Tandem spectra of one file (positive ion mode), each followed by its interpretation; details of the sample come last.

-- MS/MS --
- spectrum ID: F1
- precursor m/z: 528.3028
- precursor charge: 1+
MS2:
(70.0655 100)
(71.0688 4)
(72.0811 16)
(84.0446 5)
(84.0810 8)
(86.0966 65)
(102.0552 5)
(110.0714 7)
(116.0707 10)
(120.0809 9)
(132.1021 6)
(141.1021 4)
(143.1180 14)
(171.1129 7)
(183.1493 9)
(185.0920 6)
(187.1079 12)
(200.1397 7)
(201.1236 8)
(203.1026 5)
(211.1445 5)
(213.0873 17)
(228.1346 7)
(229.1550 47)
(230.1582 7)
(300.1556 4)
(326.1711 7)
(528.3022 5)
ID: Best ion formula, uncertain: C24H42N5O8+. It comes off at 2.4 min.
Peak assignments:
528.3022 = precursor
326.1711 = C15H24N3O5+
300.1556 = C13H22N3O5+
229.1550 = C11H21N2O3+
228.1346 = C10H18N3O3+
213.0873 = C9H13N2O4+
211.1445 = C11H19N2O2+
203.1026 = C8H15N2O4+
201.1236 = C9H17N2O3+
200.1397 = C9H18N3O2+
187.1079 = C8H15N2O3+
185.0920 = C8H13N2O3+
183.1493 = C10H19N2O+
171.1129 = C8H15N2O2+
143.1180 = C7H15N2O+
141.1021 = C7H13N2O+
132.1021 = C6H14NO2+
116.0707 = C5H10NO2+
110.0714 = C5H8N3+
102.0552 = C4H8NO2+
86.0966 = C5H12N+
84.0810 = C5H10N+
84.0446 = C4H6NO+
72.0811 = C4H10N+
70.0655 = C4H8N+

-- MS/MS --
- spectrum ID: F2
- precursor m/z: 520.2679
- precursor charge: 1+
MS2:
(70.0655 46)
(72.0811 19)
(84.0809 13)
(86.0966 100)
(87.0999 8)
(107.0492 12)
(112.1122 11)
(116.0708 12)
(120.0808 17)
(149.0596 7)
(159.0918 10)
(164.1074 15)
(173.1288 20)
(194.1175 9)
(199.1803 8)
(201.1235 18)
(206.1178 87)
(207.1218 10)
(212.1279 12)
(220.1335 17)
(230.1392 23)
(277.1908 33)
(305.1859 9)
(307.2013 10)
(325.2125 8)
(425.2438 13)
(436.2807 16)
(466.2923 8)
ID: Fragments with one fitting formula: 164.1074 C10H14NO+, 159.0918 C10H11N2+, 116.0708 C5H10NO2+, 112.1122 C7H14N+, 86.0966 C5H12N+, 84.0809 C5H10N+, 72.0811 C4H10N+, 70.0655 C4H8N+. Often a marker: 86.0966 (leucine or isoleucine immonium), 70.0655 (proline immonium); isomers are possible. No formula scored well. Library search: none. It comes off at 2.5 min.

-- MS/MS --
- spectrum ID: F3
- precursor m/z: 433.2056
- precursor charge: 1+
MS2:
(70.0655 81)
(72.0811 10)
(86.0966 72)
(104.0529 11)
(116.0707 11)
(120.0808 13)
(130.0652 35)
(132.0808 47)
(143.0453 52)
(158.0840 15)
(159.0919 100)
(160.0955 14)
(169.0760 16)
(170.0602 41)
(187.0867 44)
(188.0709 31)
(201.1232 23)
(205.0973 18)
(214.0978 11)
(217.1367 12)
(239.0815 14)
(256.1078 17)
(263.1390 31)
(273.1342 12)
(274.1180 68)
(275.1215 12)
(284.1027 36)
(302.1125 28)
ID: [M+H]+ of C21H28N4O6; a weak lead is CCC(C)C(N)C(=O)NC(CC(=O)O)C(=O)NC(Cc1c[nH]c2ccccc12)C(=O)O or something close to it. Likely class: Polypeptides. It comes off at 2.6 min.
Peak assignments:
302.1125 = C15H16N3O4+
284.1027 = C15H14N3O3+
274.1180 = C14H16N3O3+
263.1390 = C14H19N2O3+
256.1078 = C14H14N3O2+
239.0815 = C14H11N2O2+
214.0978 = C12H12N3O+
205.0973 = C11H13N2O2+
201.1232 = C9H17N2O3+
188.0709 = C11H10NO2+
187.0867 = C11H11N2O+
170.0602 = C11H8NO+
169.0760 = C11H9N2+
159.0919 = C10H11N2+
158.0840 = C10H10N2+•
143.0453 = C5H7N2O3+
132.0808 = C9H10N+
130.0652 = C9H8N+
116.0707 = C5H10NO2+
86.0966 = C5H12N+
72.0811 = C4H10N+
70.0655 = C4H8N+

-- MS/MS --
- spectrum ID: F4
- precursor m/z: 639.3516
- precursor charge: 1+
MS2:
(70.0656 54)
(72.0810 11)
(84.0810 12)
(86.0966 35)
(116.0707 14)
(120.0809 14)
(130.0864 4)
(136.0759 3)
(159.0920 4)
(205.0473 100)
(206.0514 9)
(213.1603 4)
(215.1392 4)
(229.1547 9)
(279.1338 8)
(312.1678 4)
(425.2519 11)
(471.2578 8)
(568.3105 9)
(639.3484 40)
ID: Likely formula C31H48N6O7 ([M+Na]+, ion C31H48N6NaO7+). Likely class: Polypeptides. This ion alone may not settle the call. It comes off at 3.0 min.
Peak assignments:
639.3484 = precursor
229.1547 = C11H21N2O3+
213.1603 = C11H21N2O2+
159.0920 = C10H11N2+
116.0707 = C5H10NO2+
86.0966 = C5H12N+
84.0810 = C5H10N+
72.0810 = C4H10N+
70.0656 = C4H8N+

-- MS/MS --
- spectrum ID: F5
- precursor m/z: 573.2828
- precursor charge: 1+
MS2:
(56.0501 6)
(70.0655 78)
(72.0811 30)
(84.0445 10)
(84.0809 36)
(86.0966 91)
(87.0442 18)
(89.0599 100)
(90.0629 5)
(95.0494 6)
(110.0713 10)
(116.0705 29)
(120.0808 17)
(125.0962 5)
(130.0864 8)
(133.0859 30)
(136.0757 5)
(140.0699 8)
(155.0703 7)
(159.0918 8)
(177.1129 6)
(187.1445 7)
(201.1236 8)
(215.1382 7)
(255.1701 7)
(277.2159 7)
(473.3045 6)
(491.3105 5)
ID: Fragments with one fitting formula: 159.0918 C10H11N2+, 116.0705 C5H10NO2+, 110.0713 C5H8N3+, 95.0494 C6H7O+, 89.0599 C4H9O2+, 87.0442 C4H7O2+, 86.0966 C5H12N+, 84.0809 C5H10N+, 84.0445 C4H6NO+, 72.0811 C4H10N+, 70.0655 C4H8N+, 56.0501 C3H6N+. Often a marker: 89.0599 (polyethylene glycol unit), 86.0966 (leucine or isoleucine immonium), 84.0809 (lysine or pipecolate immonium); isomers are possible. No formula scored well. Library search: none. It comes off at 3.2 min.

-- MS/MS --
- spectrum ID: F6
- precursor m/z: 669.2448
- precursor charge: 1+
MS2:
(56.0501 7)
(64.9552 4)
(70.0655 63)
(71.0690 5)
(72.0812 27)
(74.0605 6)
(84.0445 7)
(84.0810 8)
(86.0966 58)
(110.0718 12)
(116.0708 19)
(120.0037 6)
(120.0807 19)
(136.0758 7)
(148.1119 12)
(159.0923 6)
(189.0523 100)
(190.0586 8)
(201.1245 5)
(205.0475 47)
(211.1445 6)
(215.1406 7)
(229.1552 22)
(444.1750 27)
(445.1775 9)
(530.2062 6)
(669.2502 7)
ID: Fragments with one fitting formula: 148.1119 C10H14N+, 116.0708 C5H10NO2+, 86.0966 C5H12N+, 84.0810 C5H10N+, 84.0445 C4H6NO+, 74.0605 C3H8NO+, 72.0812 C4H10N+, 70.0655 C4H8N+, 56.0501 C3H6N+. Often a marker: 86.0966 (leucine or isoleucine immonium), 70.0655 (proline immonium); isomers are possible. No formula scored well. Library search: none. It comes off at 3.3 min.

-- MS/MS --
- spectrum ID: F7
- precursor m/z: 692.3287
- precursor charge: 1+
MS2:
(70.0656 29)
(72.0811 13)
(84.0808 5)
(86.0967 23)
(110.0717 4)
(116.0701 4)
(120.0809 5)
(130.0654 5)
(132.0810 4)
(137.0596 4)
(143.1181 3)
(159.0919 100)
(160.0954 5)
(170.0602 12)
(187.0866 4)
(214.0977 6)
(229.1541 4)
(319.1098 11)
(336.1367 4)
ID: Fragments with one fitting formula: 159.0919 C10H11N2+, 130.0654 C9H8N+, 86.0967 C5H12N+, 84.0808 C5H10N+, 72.0811 C4H10N+, 70.0656 C4H8N+. Often a marker: 159.0919 (tryptophan immonium), 86.0967 (leucine or isoleucine immonium), 70.0656 (proline immonium); isomers are possible. No formula scored well. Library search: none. It comes off at 3.3 min.

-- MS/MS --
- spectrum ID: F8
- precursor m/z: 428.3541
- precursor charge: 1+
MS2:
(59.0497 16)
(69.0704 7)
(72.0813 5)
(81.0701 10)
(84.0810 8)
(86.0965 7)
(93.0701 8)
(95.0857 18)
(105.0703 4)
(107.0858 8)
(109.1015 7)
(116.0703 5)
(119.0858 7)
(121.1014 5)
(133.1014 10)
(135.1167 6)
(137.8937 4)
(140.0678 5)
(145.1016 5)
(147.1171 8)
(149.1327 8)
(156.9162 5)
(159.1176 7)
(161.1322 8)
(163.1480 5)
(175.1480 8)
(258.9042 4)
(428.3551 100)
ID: Best ion formula, uncertain: C28H46NO2+. It comes off at 4.0 min.
Peak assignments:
428.3551 = precursor
175.1480 = C13H19+
163.1480 = C12H19+
161.1322 = C12H17+
159.1176 = C12H15+
149.1327 = C11H17+
147.1171 = C11H15+
145.1016 = C11H13+
135.1167 = C10H15+
133.1014 = C10H13+
121.1014 = C9H13+
119.0858 = C9H11+
116.0703 = C5H10NO2+
109.1015 = C8H13+
107.0858 = C8H11+
105.0703 = C8H9+
95.0857 = C7H11+
93.0701 = C7H9+
86.0965 = C5H12N+
84.0810 = C5H10N+
81.0701 = C6H9+
72.0813 = C4H10N+
69.0704 = C5H9+
59.0497 = C3H7O+

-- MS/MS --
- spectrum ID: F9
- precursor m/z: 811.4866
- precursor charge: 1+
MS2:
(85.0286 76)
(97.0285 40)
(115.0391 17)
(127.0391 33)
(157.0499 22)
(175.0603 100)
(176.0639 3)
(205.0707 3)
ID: Best ion formula, uncertain: C43H71O14+. It comes off at 4.4 min.
Peak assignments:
175.0603 = C7H11O5+
157.0499 = C7H9O4+
127.0391 = C6H7O3+
115.0391 = C5H7O3+
97.0285 = C5H5O2+
85.0286 = C4H5O2+

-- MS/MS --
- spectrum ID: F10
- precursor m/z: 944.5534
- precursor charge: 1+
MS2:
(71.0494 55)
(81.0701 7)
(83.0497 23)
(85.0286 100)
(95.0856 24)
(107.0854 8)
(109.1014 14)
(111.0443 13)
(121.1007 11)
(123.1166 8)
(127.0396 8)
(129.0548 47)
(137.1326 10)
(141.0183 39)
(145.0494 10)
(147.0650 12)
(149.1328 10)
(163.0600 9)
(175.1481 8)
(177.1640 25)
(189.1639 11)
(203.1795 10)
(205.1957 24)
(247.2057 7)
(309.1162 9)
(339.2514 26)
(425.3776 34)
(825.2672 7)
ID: [M+NH4]+ of C48H78O17; a weak lead is CC1OC(OC2C(OC3C(OC4CCC5(C)C(CCC6(C)C5CC=C5C7CC(C)(C)CC(O)C7(C)CCC56C)C4(C)C)OC(C(=O)O)C(O)C3O)OC(CO)C(O)C2O)C(O)C(O)C1O or something close to it. Likely class: Organooxygen compounds. It comes off at 4.5 min.
Peak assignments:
425.3776 = C30H49O+
339.2514 = C20H35O4+
247.2057 = C17H27O+
205.1957 = C15H25+
203.1795 = C15H23+
189.1639 = C14H21+
177.1640 = C13H21+
175.1481 = C13H19+
163.0600 = C6H11O5+
149.1328 = C11H17+
147.0650 = C6H11O4+
145.0494 = C6H9O4+
141.0183 = C6H5O4+
137.1326 = C10H17+
129.0548 = C6H9O3+
127.0396 = C6H7O3+
123.1166 = C9H15+
121.1007 = C9H13+
111.0443 = C6H7O2+
109.1014 = C8H13+
107.0854 = C8H11+
95.0856 = C7H11+
85.0286 = C4H5O2+
83.0497 = C5H7O+
81.0701 = C6H9+
71.0494 = C4H7O+
Structure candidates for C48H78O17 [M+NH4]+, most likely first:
65% CC1OC(OC2C(OC3C(OC4CCC5(C)C(CCC6(C)C5CC=C5C7CC(C)(C)CC(O)C7(C)CCC56C)C4(C)C)OC(C(=O)O)C(O)C3O)OC(CO)C(O)C2O)C(O)C(O)C1O
3% CC1OC(OC2C(OC3C(OC4CCC5(C)C6CC=C7C8CC(C)(C)CC(O)C8(C)CCC7(C)C6(C)CCC5(C)C4(C)CO)OC(C(=O)O)C(O)C3O)OCC(O)C2O)C(O)C(O)C1O
32% not listed

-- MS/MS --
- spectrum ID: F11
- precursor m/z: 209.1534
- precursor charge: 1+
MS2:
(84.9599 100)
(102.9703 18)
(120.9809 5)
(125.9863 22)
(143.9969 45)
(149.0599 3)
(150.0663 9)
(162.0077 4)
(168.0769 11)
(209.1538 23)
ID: Best ion formula, uncertain: C13H21O2+. This ion alone may not settle the call. Much of the strong signal is not assigned to this ion. It comes off at 4.5 min.

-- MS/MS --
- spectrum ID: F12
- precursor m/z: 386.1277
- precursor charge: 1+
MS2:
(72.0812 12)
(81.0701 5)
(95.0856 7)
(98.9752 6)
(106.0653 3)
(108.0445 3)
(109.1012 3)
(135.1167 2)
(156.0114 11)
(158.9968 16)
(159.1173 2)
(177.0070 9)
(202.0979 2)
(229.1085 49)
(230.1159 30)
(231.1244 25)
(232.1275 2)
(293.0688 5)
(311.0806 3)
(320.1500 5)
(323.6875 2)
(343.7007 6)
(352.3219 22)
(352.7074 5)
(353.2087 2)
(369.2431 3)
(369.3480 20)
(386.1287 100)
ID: Best ion formula, uncertain: C18H20N5O3S+. It comes off at 4.5 min.
Peak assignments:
386.1287 = precursor
320.1500 = C18H18N5O+ (H2O2S lost)
293.0688 = C15H9N4O3+ (C3H11NS lost)
231.1244 = C12H15N4O+
230.1159 = C12H14N4O+•
229.1085 = C12H13N4O+
156.0114 = C6H6NO2S+
135.1167 = C10H15+
109.1012 = C8H13+
108.0445 = C6H6NO+
106.0653 = C7H8N+
95.0856 = C7H11+
81.0701 = C6H9+
72.0812 = C4H10N+

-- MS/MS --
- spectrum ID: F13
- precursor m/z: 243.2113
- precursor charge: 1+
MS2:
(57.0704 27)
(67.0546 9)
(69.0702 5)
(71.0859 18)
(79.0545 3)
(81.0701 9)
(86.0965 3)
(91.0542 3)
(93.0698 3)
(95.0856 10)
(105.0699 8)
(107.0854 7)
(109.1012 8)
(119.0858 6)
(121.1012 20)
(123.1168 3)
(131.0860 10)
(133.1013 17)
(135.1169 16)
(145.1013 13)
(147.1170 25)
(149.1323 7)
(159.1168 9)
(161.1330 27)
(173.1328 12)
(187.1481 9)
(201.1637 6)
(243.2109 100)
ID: Mass differences fit C3H6 to 201.1637, C4H8 to 187.1481. Fragments with one fitting formula: 173.1328 C13H17+, 161.1330 C12H17+, 159.1168 C12H15+, 149.1323 C11H17+, 147.1170 C11H15+, 145.1013 C11H13+, 135.1169 C10H15+, 133.1013 C10H13+, 131.0860 C10H11+, 123.1168 C9H15+, 121.1012 C9H13+, 119.0858 C9H11+, 109.1012 C8H13+, 107.0854 C8H11+, 105.0699 C8H9+, 95.0856 C7H11+, 93.0698 C7H9+, 91.0542 C7H7+, 81.0701 C6H9+, 79.0545 C6H7+, 71.0859 C5H11+, 69.0702 C5H9+, 67.0546 C5H7+, 57.0704 C4H9+. No formula scored well. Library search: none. It comes off at 4.7 min.

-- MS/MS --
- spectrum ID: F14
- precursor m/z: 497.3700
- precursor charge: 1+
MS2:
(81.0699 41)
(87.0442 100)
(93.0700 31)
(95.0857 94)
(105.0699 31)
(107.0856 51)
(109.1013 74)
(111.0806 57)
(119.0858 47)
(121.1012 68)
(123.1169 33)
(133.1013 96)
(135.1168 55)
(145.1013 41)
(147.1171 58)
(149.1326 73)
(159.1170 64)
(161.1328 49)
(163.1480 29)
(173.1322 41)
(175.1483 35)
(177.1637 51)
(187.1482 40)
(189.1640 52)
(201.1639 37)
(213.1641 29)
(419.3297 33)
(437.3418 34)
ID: Fragments with one fitting formula: 173.1322 C13H17+, 163.1480 C12H19+, 161.1328 C12H17+, 159.1170 C12H15+, 149.1326 C11H17+, 147.1171 C11H15+, 145.1013 C11H13+, 135.1168 C10H15+, 133.1013 C10H13+, 123.1169 C9H15+, 121.1012 C9H13+, 119.0858 C9H11+, 109.1013 C8H13+, 107.0856 C8H11+, 105.0699 C8H9+, 95.0857 C7H11+, 93.0700 C7H9+, 87.0442 C4H7O2+, 81.0699 C6H9+. Tentative formulas, best first: C26H49N4O5+ (100% of fragment height). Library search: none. It comes off at 4.9 min.

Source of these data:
Sample origin: Mus musculus
Instrument: Q Exactive
Preparation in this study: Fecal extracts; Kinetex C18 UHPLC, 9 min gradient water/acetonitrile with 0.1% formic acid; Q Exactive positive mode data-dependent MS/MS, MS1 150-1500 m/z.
Strain: C57BL/6N
Material: feces
Method: C18 UHPLC, Q Exactive, positive mode
Project: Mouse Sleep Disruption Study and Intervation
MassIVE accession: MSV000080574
